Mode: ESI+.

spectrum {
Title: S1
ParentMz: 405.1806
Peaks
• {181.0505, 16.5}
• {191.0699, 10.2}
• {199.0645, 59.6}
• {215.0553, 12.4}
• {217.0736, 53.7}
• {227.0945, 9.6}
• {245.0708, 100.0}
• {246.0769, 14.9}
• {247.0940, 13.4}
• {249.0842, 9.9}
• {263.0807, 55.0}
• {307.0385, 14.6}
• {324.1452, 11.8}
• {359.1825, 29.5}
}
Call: Tentative composition C24H25N2O4+. Estimated probability 0.59. Elutes at 0.9 min.
Annotated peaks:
- m/z 324.1452 C19H20N2O3+•
- m/z 263.0807 C16H11N2O2+
- m/z 245.0708 C16H9N2O+
- m/z 217.0736 C12H11NO3+•
- m/z 191.0699 C11H11O3+

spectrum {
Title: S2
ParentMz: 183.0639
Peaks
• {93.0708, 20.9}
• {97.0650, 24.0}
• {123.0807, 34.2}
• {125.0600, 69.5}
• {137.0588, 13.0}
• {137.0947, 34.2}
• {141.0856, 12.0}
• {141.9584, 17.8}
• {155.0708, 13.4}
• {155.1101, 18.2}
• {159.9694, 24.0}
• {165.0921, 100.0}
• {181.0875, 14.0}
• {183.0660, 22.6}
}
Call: Neutral losses: CH2O2 to 137.0588. Fragments with one fitting formula: 125.0600 C7H9O2+, 123.0807 C8H11O+, 97.0650 C6H9O+. Elutes at 1.2 min.

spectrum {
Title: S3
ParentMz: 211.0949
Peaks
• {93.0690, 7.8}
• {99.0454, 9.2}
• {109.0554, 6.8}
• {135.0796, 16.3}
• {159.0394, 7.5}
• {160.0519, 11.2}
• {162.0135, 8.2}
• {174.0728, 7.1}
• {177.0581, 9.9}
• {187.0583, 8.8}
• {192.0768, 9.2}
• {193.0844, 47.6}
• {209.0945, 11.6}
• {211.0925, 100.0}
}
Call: Neutral losses: H2O to 193.0844. Fragments with one fitting formula: 93.0690 C7H9+. Elutes at 2.2 min.

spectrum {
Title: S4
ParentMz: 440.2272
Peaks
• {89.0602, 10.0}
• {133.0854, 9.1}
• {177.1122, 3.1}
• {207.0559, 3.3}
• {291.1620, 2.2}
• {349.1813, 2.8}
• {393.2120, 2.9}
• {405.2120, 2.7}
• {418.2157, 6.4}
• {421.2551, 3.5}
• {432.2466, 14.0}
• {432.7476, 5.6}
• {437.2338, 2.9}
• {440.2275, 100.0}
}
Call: Tentative composition C22H34NO8+. This scan alone may not settle the call. Elutes at 3.0 min.

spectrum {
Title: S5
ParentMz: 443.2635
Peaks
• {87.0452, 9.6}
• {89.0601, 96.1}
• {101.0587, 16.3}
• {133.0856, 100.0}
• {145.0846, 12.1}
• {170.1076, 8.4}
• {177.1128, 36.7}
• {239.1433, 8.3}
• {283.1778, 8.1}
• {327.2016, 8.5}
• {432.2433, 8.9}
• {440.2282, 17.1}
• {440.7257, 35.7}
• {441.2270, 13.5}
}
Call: Fragments with one fitting formula: 133.0856 C6H13O3+, 89.0601 C4H9O2+. Commonly read as 133.0856 (polyethylene glycol unit), 89.0601 (polyethylene glycol unit), though other structures fit. Elutes at 3.0 min.

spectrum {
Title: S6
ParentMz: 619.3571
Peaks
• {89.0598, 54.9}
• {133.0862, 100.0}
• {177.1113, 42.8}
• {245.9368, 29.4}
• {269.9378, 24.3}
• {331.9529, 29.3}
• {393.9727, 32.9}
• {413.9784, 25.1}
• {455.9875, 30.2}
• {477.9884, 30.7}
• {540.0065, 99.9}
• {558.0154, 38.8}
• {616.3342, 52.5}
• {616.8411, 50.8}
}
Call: Fragments with one fitting formula: 133.0862 C6H13O3+, 89.0598 C4H9O2+. Commonly read as 133.0862 (polyethylene glycol unit), 89.0598 (polyethylene glycol unit), though other structures fit. Elutes at 3.4 min.

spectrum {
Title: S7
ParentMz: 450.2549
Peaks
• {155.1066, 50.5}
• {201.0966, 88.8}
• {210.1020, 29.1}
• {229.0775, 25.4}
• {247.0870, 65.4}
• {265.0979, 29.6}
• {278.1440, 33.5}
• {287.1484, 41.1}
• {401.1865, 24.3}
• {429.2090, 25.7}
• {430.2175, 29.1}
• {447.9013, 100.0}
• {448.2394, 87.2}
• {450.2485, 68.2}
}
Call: Fragments with one fitting formula: 155.1066 C9H15O2+. Elutes at 3.4 min.

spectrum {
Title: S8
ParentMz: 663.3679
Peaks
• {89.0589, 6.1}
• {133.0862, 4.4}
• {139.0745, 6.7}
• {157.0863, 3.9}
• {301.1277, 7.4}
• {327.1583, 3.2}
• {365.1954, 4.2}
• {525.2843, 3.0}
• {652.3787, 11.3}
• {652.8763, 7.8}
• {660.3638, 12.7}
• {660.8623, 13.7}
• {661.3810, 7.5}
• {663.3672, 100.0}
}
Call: Tentative composition C34H56NaO11+. This ion alone may not settle the call. Elutes at 3.4 min.

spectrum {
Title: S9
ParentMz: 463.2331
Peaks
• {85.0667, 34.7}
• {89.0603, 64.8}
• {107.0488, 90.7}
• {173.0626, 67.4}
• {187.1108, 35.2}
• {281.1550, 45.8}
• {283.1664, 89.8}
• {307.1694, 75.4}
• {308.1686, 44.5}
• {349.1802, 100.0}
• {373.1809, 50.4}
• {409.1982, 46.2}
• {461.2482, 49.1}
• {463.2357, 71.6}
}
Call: Fragments with one fitting formula: 107.0488 C7H7O+. Elutes at 3.5 min.

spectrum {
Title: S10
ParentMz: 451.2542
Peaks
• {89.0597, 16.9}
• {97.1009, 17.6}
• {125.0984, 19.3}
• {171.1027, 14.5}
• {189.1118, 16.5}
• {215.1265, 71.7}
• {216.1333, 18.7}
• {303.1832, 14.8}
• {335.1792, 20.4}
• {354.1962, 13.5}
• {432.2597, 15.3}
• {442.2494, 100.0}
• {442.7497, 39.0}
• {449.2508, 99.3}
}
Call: Fragments with one fitting formula: 97.1009 C7H13+, 89.0597 C4H9O2+. Commonly read as 89.0597 (polyethylene glycol unit), though other structures fit. Elutes at 3.8 min.

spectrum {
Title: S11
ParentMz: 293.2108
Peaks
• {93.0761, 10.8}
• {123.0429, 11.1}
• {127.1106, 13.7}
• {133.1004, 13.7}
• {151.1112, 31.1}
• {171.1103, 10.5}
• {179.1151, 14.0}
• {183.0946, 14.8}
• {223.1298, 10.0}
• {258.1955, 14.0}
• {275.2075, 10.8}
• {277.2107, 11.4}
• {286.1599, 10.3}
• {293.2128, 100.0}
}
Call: Fragments with one fitting formula: 133.1004 C10H13+. Elutes at 4.3 min.

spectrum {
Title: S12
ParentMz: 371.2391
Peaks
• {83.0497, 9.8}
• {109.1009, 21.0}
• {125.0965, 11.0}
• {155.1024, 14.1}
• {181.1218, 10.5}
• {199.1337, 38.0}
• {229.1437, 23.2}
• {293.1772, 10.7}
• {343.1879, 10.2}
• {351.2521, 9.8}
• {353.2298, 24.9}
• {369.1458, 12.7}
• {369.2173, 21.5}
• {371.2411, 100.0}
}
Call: Fragments with one fitting formula: 125.0965 C8H13O+, 109.1009 C8H13+, 83.0497 C5H7O+. Elutes at 4.3 min.

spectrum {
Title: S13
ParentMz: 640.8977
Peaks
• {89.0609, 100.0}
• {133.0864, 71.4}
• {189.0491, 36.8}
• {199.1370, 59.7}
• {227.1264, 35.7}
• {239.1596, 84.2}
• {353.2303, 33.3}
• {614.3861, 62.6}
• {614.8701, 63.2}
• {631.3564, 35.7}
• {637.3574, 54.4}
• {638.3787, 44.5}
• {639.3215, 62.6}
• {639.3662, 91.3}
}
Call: Fragments with one fitting formula: 133.0864 C6H13O3+. Commonly read as 133.0864 (polyethylene glycol unit), though other structures fit. Elutes at 4.4 min.

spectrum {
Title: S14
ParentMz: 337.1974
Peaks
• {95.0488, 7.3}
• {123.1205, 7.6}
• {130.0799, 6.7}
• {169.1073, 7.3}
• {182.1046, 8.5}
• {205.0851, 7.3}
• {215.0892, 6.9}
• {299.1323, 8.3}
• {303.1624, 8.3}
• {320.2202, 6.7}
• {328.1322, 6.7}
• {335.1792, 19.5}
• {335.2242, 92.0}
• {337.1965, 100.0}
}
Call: Fragments with one fitting formula: 169.1073 C7H13N4O+, 95.0488 C6H7O+. Elutes at 4.6 min.

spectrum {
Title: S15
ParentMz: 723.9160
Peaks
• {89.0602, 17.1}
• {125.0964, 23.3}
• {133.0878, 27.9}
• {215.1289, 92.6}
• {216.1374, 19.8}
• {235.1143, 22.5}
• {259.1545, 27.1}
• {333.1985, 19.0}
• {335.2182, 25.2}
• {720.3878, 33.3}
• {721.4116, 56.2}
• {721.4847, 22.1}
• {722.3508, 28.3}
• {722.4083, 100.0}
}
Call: Fragments with one fitting formula: 125.0964 C8H13O+, 89.0602 C4H9O2+. Commonly read as 89.0602 (polyethylene glycol unit), though other structures fit. Elutes at 4.7 min.

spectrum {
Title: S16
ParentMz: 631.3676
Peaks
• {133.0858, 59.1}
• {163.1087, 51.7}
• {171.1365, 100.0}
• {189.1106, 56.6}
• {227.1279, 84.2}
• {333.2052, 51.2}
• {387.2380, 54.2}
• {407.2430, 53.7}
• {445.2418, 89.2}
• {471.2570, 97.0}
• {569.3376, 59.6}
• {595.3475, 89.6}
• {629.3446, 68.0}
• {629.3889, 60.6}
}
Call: Tentative composition C32H55O12+. This scan alone may not settle the call. Elutes at 4.9 min.

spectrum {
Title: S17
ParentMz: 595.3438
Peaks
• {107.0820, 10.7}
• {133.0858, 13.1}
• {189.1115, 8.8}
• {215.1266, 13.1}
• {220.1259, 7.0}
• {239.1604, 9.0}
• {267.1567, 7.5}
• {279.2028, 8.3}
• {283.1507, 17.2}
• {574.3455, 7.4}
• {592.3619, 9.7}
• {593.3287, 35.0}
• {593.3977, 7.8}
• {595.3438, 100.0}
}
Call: Tentative composition C30H52NaO10+. This ion alone may not settle the call. Elutes at 4.9 min.

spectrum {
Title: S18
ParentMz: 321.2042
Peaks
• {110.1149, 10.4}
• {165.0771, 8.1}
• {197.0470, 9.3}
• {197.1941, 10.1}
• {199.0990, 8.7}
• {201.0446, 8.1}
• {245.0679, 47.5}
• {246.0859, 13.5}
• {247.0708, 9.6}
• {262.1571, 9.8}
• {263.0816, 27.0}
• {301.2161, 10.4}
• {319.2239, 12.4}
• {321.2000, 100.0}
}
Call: No confident match or formula. Elutes at 5.1 min.

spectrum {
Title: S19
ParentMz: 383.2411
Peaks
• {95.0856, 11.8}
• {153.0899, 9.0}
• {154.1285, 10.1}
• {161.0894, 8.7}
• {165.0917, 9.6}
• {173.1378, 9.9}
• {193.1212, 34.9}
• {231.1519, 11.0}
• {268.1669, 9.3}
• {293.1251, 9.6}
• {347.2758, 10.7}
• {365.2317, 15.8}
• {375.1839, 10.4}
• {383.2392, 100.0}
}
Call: Fragments with one fitting formula: 95.0856 C7H11+. Ranked ion formulas (unconfirmed): C21H35O6+ (score 0.14, explains 25%). Elutes at 5.2 min.

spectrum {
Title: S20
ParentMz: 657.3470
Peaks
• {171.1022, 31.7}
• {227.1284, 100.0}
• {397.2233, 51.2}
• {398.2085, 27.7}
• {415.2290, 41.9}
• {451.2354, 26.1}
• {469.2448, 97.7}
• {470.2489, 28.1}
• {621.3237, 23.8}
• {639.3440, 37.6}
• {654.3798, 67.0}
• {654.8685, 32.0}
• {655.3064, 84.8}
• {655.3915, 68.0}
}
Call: Neutral losses: 2 H2O to 621.3237. Elutes at 5.3 min.

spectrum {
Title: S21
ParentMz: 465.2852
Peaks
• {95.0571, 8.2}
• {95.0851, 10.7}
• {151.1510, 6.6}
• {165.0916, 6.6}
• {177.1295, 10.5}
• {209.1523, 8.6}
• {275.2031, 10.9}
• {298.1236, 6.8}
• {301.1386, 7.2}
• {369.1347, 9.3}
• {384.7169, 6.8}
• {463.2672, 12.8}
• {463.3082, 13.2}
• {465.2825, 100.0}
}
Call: Tentative composition C26H41O7+. Elutes at 5.5 min.

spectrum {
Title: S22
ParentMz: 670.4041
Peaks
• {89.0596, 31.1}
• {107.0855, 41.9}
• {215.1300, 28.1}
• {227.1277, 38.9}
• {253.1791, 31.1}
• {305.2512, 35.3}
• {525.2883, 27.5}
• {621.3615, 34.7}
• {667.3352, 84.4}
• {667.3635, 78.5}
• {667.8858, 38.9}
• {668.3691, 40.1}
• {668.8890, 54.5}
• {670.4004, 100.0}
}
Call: Fragments with one fitting formula: 107.0855 C8H11+, 89.0596 C4H9O2+. Commonly read as 89.0596 (polyethylene glycol unit), though other structures fit. Elutes at 5.6 min.

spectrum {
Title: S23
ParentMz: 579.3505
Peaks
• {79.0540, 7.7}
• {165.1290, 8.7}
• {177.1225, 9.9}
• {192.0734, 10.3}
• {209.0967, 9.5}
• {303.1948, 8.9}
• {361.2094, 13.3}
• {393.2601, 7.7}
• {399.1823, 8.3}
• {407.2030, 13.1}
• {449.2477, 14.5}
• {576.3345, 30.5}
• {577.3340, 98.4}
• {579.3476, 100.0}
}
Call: Fragments with one fitting formula: 79.0540 C6H7+. Elutes at 5.6 min.

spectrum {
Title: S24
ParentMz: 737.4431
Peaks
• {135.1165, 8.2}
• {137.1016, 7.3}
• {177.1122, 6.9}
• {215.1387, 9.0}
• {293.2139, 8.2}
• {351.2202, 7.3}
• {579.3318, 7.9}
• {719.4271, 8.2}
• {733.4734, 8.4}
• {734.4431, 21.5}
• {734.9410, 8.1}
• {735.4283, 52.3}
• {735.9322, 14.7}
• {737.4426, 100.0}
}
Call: Tentative composition C40H65O12+. This scan alone may not settle the call. Elutes at 5.6 min.

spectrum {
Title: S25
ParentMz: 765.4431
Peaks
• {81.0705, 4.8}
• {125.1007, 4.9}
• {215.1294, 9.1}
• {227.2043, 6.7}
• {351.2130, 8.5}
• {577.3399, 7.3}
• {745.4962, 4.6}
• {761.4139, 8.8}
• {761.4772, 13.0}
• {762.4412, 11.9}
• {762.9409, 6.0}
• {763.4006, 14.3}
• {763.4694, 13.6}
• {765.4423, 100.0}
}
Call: Fragments with one fitting formula: 81.0705 C6H9+. Elutes at 5.7 min.

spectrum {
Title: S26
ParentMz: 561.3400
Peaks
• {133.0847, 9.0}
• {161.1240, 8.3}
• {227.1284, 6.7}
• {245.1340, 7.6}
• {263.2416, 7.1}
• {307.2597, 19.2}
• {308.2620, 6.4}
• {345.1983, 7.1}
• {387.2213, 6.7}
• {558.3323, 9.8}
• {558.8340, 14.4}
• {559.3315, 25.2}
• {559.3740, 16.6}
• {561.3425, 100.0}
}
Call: Tentative composition C32H49O8+. This scan alone may not settle the call. Elutes at 5.8 min.

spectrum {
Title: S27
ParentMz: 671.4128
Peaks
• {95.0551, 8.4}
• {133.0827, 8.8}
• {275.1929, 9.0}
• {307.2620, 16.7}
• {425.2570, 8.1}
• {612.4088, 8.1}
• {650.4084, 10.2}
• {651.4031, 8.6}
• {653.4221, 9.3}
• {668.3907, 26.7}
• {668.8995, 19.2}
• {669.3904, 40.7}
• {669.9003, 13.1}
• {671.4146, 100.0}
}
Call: Tentative composition C37H60NaO9+. This scan alone may not settle the call. Elutes at 5.8 min.

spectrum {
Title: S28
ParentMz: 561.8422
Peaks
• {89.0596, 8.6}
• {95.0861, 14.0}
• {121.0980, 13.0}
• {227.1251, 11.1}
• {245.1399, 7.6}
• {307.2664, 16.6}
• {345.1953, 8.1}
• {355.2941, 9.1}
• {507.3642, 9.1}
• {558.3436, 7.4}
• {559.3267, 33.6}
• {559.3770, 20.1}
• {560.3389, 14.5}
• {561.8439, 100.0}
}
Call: Fragments with one fitting formula: 95.0861 C7H11+, 89.0596 C4H9O2+. Commonly read as 89.0596 (polyethylene glycol unit), though other structures fit. Elutes at 5.8 min.

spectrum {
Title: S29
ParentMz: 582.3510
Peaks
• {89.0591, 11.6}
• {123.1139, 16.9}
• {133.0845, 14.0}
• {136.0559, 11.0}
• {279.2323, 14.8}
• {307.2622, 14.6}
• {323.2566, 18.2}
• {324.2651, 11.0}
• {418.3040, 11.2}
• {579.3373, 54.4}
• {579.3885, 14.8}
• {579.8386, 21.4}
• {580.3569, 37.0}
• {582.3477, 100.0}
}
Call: Fragments with one fitting formula: 89.0591 C4H9O2+. Commonly read as 89.0591 (polyethylene glycol unit), though other structures fit. Elutes at 5.9 min.
